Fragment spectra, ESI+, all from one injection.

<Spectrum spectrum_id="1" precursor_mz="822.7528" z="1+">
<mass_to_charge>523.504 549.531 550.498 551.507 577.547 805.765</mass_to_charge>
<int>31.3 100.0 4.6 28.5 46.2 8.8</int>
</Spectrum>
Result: Best ion formula, uncertain: C51H100NO6+. RT 74.3 min.

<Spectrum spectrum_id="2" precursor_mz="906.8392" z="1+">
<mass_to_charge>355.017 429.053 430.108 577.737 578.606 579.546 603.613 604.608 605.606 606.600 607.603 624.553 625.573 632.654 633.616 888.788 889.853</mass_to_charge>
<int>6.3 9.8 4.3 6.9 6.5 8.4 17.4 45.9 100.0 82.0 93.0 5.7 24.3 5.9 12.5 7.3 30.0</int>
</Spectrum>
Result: The ion is C57H110NO6+. The selected precursor is its M+2 isotope peak. RT 74.4 min.

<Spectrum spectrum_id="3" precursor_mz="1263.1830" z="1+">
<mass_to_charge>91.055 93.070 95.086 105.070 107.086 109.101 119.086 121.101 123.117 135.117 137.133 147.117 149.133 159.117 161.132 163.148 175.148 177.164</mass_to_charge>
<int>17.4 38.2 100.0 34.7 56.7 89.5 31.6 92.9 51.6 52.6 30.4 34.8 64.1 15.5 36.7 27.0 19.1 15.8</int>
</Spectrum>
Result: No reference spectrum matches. No confident formula. Fragments with one fitting formula: 163.148 C12H19+, 161.132 C12H17+, 159.117 C12H15+, 149.133 C11H17+, 147.117 C11H15+, 137.133 C10H17+, 135.117 C10H15+, 123.117 C9H15+, 121.101 C9H13+, 119.086 C9H11+, 109.101 C8H13+, 107.086 C8H11+, 105.070 C8H9+, 95.086 C7H11+, 93.070 C7H9+, 91.055 C7H7+. Possible markers: 91.055 (benzyl or tropylium). RT 74.5 min.

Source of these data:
Sample origin: Mus musculus
Acquired on: LTQ Orbitrap Velos Pro
Method: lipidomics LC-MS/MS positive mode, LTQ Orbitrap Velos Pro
Time: 1 days
Material: lung
Study: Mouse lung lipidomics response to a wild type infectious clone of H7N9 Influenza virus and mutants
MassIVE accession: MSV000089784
